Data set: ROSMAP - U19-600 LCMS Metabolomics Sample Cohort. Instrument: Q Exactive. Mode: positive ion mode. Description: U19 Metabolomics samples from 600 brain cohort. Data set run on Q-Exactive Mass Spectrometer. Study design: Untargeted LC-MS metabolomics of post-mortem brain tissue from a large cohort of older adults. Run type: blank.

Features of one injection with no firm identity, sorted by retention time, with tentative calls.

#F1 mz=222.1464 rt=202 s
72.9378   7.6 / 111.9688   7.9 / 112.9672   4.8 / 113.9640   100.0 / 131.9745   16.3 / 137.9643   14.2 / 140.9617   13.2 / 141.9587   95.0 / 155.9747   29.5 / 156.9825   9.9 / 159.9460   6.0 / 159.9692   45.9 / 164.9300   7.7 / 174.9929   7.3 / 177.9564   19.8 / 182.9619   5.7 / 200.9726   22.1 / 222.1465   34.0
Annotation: Ion formula C11H21NNaO2+; adduct and structure open. Another ion of the same compound would help confirm this. Some main peaks are unassigned, so the spectrum may be mixed.

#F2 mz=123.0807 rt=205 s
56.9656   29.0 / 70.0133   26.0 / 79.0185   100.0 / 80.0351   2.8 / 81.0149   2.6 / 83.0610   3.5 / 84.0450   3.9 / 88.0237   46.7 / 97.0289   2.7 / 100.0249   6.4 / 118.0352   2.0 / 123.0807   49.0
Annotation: C8H11O+; most likely C8H10O as [M+H]+. No structure assigned.

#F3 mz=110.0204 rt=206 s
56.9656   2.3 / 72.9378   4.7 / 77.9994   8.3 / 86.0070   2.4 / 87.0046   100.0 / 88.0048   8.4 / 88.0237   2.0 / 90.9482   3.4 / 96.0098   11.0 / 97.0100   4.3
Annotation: Reads as magnesium adduct ion (MgC2H4N3O+). A better scan would help confirm this.

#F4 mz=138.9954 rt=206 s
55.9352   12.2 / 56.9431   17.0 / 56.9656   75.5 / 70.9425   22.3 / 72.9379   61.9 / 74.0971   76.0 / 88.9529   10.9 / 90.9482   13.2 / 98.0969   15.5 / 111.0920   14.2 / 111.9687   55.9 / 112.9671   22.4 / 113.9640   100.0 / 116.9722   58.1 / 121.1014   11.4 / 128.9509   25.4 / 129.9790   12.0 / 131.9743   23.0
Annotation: Reads as inorganic or metal-containing ion.

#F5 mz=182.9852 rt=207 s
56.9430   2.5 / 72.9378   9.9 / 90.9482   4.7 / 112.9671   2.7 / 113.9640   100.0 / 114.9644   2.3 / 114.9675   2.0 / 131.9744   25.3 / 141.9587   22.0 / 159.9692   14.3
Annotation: Reads as inorganic or metal-containing ion.

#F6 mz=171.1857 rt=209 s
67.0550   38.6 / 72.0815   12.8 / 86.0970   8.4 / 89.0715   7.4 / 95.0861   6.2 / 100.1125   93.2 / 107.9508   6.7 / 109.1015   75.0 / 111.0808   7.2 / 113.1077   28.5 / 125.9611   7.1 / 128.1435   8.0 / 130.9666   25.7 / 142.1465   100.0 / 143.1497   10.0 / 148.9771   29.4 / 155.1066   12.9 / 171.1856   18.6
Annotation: C10H23N2+; most likely C10H22N2 as [M+H]+. No structure assigned.
Peak formulas, by exact mass: m/z 171.1856 precursor; m/z 128.1435 C8H18N+ (loss of C2H5N); m/z 113.1077 C6H13N2+ (loss of C4H10); m/z 100.1125 C6H14N+ (loss of C4H9N); m/z 86.0970 C5H12N+ (loss of C5H11N); m/z 72.0815 C4H10N+ (loss of C6H13N); m/z 67.0550 C5H7+ (loss of C5H16N2)

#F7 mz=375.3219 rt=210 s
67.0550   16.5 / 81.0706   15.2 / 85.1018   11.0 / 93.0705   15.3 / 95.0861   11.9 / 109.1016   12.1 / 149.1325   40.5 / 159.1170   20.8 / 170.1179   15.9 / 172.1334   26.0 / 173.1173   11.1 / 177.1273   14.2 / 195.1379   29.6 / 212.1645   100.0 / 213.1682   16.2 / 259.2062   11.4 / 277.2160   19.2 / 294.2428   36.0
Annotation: Ranked ion formulas (unconfirmed): C20H43N2O4+ (score 0.37, explains 75%). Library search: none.

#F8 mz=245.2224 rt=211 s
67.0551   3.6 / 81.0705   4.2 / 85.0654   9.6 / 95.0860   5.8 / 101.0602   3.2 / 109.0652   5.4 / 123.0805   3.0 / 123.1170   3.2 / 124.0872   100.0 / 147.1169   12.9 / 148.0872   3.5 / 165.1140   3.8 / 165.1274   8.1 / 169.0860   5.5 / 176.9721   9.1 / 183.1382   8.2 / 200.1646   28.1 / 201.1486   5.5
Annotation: Precursor loses C2H7N to 200.1646. No formula scored well. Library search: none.

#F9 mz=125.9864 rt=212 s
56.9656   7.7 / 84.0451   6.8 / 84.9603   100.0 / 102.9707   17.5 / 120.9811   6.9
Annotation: Reads as calcium adduct ion (CaC3H4NO2+).

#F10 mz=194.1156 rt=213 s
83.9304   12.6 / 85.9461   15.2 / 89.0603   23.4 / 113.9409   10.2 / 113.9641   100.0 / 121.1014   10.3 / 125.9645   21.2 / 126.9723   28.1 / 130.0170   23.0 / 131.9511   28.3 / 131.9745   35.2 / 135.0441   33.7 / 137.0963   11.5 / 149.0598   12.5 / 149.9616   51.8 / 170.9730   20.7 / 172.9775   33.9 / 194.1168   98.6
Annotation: Reads as inorganic or metal-containing ion. A better scan would help confirm this.

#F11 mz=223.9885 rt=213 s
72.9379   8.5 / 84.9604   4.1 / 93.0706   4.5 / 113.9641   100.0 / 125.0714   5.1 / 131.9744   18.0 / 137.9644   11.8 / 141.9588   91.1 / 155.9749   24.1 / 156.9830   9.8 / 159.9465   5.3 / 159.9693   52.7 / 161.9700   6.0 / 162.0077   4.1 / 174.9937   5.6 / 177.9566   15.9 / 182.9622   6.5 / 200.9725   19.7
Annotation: Reads as inorganic or metal-containing ion.

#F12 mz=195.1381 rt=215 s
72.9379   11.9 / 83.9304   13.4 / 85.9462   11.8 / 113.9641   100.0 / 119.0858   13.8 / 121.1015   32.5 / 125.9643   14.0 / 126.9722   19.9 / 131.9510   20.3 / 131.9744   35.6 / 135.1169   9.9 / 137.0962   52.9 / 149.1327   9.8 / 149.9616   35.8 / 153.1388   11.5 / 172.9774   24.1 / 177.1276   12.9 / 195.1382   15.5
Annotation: C12H19O2+; most likely C12H18O2 as [M+H]+. No structure assigned. Some main peaks are unassigned, so the spectrum may be mixed.

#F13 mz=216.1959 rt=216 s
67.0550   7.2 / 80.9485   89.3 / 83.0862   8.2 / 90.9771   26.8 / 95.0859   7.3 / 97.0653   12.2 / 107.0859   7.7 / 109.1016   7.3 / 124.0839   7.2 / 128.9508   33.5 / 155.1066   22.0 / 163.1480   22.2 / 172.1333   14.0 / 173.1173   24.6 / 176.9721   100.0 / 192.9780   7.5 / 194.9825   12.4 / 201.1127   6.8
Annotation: C12H26NO2+; most likely C12H22O2 as [M+NH4]+. No structure assigned. Some main peaks are unassigned, so the spectrum may be mixed.

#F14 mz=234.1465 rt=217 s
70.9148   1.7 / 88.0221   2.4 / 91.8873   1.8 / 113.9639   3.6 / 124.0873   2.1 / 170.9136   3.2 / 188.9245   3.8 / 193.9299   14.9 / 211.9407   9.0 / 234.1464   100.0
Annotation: Reads as inorganic or metal-containing ion.

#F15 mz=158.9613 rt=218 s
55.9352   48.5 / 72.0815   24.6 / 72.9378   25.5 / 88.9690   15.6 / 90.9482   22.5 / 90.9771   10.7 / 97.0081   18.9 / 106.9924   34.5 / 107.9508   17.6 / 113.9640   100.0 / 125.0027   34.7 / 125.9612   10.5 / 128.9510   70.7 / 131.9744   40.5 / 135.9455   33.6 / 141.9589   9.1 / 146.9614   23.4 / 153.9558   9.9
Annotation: Reads as inorganic or metal-containing ion.

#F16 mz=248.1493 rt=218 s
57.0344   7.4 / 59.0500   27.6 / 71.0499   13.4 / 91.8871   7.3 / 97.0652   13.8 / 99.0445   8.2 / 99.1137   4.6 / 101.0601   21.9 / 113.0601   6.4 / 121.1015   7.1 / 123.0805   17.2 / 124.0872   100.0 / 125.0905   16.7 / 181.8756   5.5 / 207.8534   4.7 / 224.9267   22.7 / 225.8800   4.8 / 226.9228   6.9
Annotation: Tentative composition C12H26NS2+. This spectrum alone may not be enough to confirm it. Some main peaks are unassigned, so the spectrum may be mixed.

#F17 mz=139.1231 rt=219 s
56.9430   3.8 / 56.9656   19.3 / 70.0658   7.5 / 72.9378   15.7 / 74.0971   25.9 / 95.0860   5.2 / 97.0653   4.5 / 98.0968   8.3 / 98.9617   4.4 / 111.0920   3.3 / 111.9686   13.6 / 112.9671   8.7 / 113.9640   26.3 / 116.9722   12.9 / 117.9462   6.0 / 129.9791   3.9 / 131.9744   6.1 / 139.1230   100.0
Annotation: Ion formula C8H15N2+; adduct and structure open. A better scan would help confirm this.

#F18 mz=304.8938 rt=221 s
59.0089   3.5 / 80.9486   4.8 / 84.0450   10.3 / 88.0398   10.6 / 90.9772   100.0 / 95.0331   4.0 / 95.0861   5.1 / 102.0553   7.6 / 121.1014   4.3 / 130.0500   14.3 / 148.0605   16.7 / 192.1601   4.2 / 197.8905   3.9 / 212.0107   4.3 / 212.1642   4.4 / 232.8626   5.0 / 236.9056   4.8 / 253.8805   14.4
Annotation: Reads as inorganic or metal-containing ion. A better scan would help confirm this.

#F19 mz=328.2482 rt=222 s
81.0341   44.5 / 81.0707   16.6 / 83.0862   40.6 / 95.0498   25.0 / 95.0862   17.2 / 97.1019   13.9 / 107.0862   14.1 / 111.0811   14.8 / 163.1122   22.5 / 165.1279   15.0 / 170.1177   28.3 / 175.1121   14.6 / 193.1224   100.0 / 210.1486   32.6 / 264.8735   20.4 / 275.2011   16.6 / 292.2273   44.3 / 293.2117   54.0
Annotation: Tentative composition C18H34NO4+.
Peak formulas, by exact mass: m/z 293.2117 C18H29O3+ (loss of H2O + NH3); m/z 292.2273 C18H30NO2+ (loss of 2 H2O); m/z 275.2011 C18H27O2+ (loss of 2 H2O + NH3); m/z 210.1486 C12H20NO2+ (loss of C6H14O2); m/z 175.1121 C12H15O+ (loss of C6H19NO3); m/z 170.1177 C9H16NO2+ (loss of C9H18O2); m/z 165.1279 C11H17O+ (loss of C7H17NO3); m/z 163.1122 C11H15O+ (loss of C7H19NO3); m/z 111.0811 C7H11O+; m/z 107.0862 C8H11+; m/z 97.1019 C7H13+; m/z 95.0862 C7H11+; m/z 95.0498 C6H7O+; m/z 83.0862 C6H11+; m/z 81.0707 C6H9+; m/z 81.0341 C5H5O+

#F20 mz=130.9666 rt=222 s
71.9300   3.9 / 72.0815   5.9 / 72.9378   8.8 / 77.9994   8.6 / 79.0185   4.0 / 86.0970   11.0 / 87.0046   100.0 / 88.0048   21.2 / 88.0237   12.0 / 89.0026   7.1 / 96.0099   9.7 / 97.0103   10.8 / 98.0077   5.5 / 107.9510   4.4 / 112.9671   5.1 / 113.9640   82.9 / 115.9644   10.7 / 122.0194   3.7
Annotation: Reads as iron adduct ion (FeC2H5NO2+). A better scan would help confirm this.

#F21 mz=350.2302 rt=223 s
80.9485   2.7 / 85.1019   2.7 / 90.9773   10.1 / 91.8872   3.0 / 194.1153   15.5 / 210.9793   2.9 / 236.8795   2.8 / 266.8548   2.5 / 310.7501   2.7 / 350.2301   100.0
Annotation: Ion formula C18H33NNaO4+; adduct and structure open. A better scan would help confirm this.

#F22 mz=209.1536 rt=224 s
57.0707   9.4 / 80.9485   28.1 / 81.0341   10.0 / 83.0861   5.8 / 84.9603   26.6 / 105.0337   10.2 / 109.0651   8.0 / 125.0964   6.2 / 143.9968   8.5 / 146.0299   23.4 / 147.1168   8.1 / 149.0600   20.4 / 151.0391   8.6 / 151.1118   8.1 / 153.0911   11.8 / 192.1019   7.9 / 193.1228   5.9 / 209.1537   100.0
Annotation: Ion formula C13H21O2+; adduct and structure open. A better scan would help confirm this.

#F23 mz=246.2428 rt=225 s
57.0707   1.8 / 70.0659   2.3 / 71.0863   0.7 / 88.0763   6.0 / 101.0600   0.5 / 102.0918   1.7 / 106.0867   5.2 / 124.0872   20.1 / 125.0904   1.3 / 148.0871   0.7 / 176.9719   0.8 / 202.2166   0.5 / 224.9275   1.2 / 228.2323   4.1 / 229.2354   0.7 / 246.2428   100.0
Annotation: Ion formula C14H32NO2+; adduct and structure open.

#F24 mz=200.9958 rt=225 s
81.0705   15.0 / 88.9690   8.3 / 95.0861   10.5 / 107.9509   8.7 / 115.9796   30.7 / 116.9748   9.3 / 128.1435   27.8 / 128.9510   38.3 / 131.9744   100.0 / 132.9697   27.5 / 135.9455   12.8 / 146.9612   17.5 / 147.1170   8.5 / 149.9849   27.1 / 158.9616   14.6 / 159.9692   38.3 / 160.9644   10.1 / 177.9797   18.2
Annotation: Reads as inorganic or metal-containing ion.

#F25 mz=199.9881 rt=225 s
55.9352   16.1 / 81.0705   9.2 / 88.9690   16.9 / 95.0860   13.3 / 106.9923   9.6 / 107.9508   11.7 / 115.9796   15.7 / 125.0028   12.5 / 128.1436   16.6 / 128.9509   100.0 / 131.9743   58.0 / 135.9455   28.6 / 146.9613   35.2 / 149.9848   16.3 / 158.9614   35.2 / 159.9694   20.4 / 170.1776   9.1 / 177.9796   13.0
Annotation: Reads as inorganic or metal-containing ion.
